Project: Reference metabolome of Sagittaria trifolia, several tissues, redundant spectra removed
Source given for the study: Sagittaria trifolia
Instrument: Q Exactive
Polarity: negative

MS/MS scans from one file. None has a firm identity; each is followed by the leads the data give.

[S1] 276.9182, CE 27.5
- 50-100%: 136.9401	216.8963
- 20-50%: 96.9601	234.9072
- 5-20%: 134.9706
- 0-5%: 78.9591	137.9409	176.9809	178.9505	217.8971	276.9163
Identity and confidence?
Reads as inorganic or metal-containing ion. Estimated probability 0.80.

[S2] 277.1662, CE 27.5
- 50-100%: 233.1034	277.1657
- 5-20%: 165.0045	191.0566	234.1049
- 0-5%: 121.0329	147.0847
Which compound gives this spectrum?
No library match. Tentative formulas, best first: C13H25O6- (score 0.67, explains 57%). The first would be C13H26O6 as [M-H]-. Under C13H25O6-: peaks explained: 233.1034 C10H17O6-, 191.0566 C7H11O6-.

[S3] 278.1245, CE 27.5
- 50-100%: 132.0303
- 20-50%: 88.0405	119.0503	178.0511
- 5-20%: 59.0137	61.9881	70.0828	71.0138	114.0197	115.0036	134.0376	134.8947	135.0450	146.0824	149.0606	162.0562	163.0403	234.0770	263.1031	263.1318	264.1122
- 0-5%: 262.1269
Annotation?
Ion formula probably C11H20NO7-. Estimated probability 0.86.
Chance of each structure: pantothenic acid, CC(C)(CO)C(O)C(=O)NCCC(=O)O as [M+CH3COO]- 0.26 | CCC(CO)OC(COC(=O)NCCC(=O)O)OC as [M-H]- 0.06 | CCC(COC(=O)NCCC(=O)O)OC(CO)OC as [M-H]- 0.06 | COCC(COC(=O)NCCC(=O)O)OC(C)CO as [M-H]- 0.03 | not listed 0.59
Peak assignments: 178.0511 C9H8NO3- (C2H12O4 lost) | 163.0403 C9H7O3- (C2H13NO4 lost) | 162.0562 C9H8NO2- (C2H12O5 lost) | 149.0606 C9H9O2- (C2H11NO5 lost) | 146.0824 C6H12NO3- (C5H8O4 lost) | 135.0450 C8H7O2- (C3H13NO5 lost) | 132.0303 C4H6NO4- (C7H14O3 lost) | 119.0503 C8H7O- (C3H13NO6 lost) | 115.0036 C4H3O4- (C7H17NO3 lost) | 114.0197 C4H4NO3- (C7H16O4 lost) | 88.0405 C3H6NO2- (C8H14O5 lost) | 71.0138 C3H3O2- | 59.0137 C2H3O2-
